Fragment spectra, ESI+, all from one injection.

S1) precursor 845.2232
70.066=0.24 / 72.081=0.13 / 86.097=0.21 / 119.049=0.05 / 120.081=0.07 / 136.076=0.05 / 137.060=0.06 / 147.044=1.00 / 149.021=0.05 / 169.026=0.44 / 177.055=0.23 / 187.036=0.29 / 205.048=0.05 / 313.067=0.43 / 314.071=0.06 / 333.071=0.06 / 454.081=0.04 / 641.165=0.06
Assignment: Small ions: 86.097 C5H12N+, 72.081 C4H10N+, 70.066 C4H8N+. RT 230 s.

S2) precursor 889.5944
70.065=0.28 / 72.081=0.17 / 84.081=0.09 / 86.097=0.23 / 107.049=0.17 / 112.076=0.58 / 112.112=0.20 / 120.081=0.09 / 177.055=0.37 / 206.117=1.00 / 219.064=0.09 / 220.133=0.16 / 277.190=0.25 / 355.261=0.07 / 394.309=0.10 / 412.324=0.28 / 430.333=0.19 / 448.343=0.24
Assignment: Small ions: 112.112 C7H14N+, 112.076 C6H10NO+, 86.097 C5H12N+, 84.081 C5H10N+, 72.081 C4H10N+, 70.065 C4H8N+. RT 232 s.

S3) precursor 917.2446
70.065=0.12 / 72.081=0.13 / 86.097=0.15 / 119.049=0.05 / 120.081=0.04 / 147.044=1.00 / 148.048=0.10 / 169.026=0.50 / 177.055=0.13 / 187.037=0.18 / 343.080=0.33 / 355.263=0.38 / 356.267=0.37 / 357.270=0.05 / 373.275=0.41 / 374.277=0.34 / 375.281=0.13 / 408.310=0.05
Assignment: Small ions: 86.097 C5H12N+, 72.081 C4H10N+, 70.065 C4H8N+. RT 247 s.

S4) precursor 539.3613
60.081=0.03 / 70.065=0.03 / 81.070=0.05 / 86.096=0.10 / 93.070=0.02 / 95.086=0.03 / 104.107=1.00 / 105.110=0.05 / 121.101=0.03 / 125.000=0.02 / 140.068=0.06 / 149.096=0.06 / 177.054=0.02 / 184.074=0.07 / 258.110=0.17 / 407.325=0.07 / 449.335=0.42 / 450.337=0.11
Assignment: Small ions: 149.096 C10H13O+, 104.107 C5H14NO+, 86.096 C5H12N+, 81.070 C6H9+. RT 251 s.

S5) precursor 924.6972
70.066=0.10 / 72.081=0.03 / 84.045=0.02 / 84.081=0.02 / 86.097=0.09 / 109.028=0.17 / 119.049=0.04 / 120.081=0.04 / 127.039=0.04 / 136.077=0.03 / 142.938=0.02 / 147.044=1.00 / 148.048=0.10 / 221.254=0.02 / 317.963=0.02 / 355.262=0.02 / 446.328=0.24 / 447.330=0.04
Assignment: Small ions: 86.097 C5H12N+, 70.066 C4H8N+. RT 260 s.

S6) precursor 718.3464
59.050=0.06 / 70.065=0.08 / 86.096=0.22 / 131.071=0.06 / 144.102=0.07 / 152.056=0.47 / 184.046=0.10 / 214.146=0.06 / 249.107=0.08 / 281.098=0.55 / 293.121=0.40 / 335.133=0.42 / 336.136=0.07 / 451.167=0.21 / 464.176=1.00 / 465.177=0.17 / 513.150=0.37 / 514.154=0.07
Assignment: Small ions: 131.071 C6H11O3+, 86.096 C5H12N+, 70.065 C4H8N+, 59.050 C3H7O+. RT 274 s.

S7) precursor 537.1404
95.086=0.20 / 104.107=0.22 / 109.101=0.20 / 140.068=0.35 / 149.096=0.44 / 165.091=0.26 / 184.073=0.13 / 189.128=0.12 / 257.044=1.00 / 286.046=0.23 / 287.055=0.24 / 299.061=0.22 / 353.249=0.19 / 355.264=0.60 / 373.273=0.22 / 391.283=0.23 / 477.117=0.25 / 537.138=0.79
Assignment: Small ions: 109.101 C8H13+, 104.107 C5H14NO+, 95.086 C7H11+. RT 278 s.

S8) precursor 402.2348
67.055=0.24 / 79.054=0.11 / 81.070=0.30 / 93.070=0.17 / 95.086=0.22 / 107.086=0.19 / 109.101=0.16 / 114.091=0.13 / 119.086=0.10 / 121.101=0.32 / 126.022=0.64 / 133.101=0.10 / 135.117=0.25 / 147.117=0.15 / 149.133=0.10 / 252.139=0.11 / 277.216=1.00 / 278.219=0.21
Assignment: Small ions: 149.133 C11H17+, 147.117 C11H15+, 135.117 C10H15+, 133.101 C10H13+, 121.101 C9H13+, 119.086 C9H11+, 109.101 C8H13+, 107.086 C8H11+, 95.086 C7H11+, 93.070 C7H9+, 81.070 C6H9+, 79.054 C6H7+, 67.055 C5H7+. RT 281 s.

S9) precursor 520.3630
59.061=0.11 / 60.081=0.26 <C3H10N+> / 81.070=0.14 <C6H9+> / 85.029=1.00 <C4H5O2+> / 95.085=0.07 <C7H11+> / 107.085=0.12 <C8H11+> / 109.101=0.17 <C8H13+> / 121.101=0.16 <C9H13+> / 123.044=0.47 <C7H7O2+> / 135.117=0.13 <C10H15+> / 149.060=0.24 <C9H9O2+> / 149.096=0.30 <C10H13O+> / 163.075=0.40 <C10H11O2+> / 177.055=0.08 <C10H9O3+> / 184.073=0.16 <C9H12O4+•> / 189.128=0.14 <C13H17O+> / 359.258=0.27 <C23H35O3+ loss of C7H15NO3> / 520.366=0.77 <C30H50NO6+ precursor>
Assignment: C30H50NO6+; most likely C30H49NO6 as [M+H]+. No structure assigned. (p = 0.75). RT 287 s.
Candidates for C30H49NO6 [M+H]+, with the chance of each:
C[N+](C)(C)CC(CC(=O)[O-])OC(=O)CCCCCC=CCCCCCCCCCc1cc(O)cc(O)c1 (in silico): 0.18
other: 0.82

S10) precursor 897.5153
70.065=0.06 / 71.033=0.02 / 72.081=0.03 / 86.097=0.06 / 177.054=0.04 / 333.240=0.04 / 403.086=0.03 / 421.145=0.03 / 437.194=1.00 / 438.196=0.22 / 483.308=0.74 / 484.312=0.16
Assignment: Small ions: 86.097 C5H12N+, 70.065 C4H8N+. RT 292 s.

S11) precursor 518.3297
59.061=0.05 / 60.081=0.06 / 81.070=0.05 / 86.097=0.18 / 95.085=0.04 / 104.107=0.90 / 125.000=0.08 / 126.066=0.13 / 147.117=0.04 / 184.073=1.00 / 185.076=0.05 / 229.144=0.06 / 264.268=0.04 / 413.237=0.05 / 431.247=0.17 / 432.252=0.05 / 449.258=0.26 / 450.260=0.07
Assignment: Small ions: 104.107 C5H14NO+, 86.097 C5H12N+, 60.081 C3H10N+. RT 296 s.

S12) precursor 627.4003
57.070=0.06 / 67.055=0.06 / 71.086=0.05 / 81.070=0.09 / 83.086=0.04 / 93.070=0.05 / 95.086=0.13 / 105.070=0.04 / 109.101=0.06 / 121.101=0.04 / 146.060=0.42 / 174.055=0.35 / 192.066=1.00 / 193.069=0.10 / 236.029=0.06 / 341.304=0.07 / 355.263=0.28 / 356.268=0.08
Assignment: Tentative formulas, best first: C36H55N2O7+ (score 0.11, explains 92%). Small ions: 109.101 C8H13+, 95.086 C7H11+, 93.070 C7H9+, 81.070 C6H9+, 71.086 C5H11+, 67.055 C5H7+, 57.070 C4H9+. RT 302 s.

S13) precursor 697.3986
70.065=1.00 <C4H8N+> / 81.070=0.22 <C6H9+> / 85.029=0.08 <C4H5O2+> / 95.086=0.09 <C7H11+> / 107.086=0.08 <C8H11+> / 127.087=0.12 <C6H11N2O+> / 145.050=0.07 <C6H9O4+> / 155.081=0.14 <C7H11N2O2+> / 157.097=0.19 <C7H13N2O2+> / 163.060=0.05 <C6H11O5+> / 185.093=0.11 <C8H13N2O3+> / 214.119=0.09 <C9H16N3O3+> / 242.113=0.11 <C10H16N3O4+> / 254.113=0.11 <C11H16N3O4+> / 313.150=0.19 <C13H21N4O5+> / 320.127=0.15 / 341.146=0.11 <C14H21N4O6+> / 458.171=0.08 <C18H28N5O7S+>
Assignment: Tentative composition C33H57N6O8S+. This ion alone may not settle the call. (p = 0.69). RT 302 s.

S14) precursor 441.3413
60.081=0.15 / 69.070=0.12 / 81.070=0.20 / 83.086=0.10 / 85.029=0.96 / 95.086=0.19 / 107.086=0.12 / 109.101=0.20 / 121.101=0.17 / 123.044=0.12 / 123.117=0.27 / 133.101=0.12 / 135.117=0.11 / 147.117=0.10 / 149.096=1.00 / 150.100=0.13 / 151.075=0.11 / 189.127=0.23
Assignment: Tentative formulas, best first: C23H45N4O4+ (score 0.53, explains 100%). If right, neutral C23H44N4O4, [M+H]+. Assuming C23H45N4O4+: peaks explained: 189.127 C13H17O+, 151.075 C9H11O2+, 149.096 C10H13O+, 147.117 C11H15+, 135.117 C10H15+, 133.101 C10H13+, 123.117 C9H15+, 123.044 C7H7O2+, 121.101 C9H13+, 109.101 C8H13+, 107.086 C8H11+, 95.086 C7H11+, 85.029 C4H5O2+, 83.086 C6H11+, 81.070 C6H9+, 69.070 C5H9+, 60.081 C3H10N+. RT 303 s.

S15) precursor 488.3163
62.061=0.15 <C2H8NO+> / 67.055=0.20 <C5H7+> / 81.070=0.40 <C6H9+> / 93.070=0.17 <C7H9+> / 95.086=0.51 <C7H11+> / 107.086=0.25 <C8H11+> / 109.101=0.33 <C8H13+> / 119.086=0.16 <C9H11+> / 121.101=0.19 <C9H13+> / 123.117=0.20 <C9H15+> / 133.101=0.20 <C10H13+> / 135.117=0.20 <C10H15+> / 147.117=0.19 <C11H15+> / 149.096=0.40 <C10H13O+> / 159.117=0.13 <C12H15+> / 173.132=0.14 <C13H17+> / 189.128=0.17 <C13H17O+> / 488.317=1.00 <C27H47NNaO3S+ precursor>
Assignment: [M+Na]+ of C27H47NO3S; a weak lead is CSCCNC(=O)CCC(C)C1CCC2C3CCC4CC(O)CCC4(C)C3CC(O)C12C or something close to it. Likely class: Steroids and steroid derivatives. This ion alone may not settle the call. (p = 0.52). RT 304 s.

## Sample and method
Species: Mus musculus
Instrument: Q Exactive
Strain: C57BL/6N
Method: C18 UHPLC, Q Exactive, positive mode
Material: feces
Study: Mouse Sleep Disruption Study and Intervation
Accession: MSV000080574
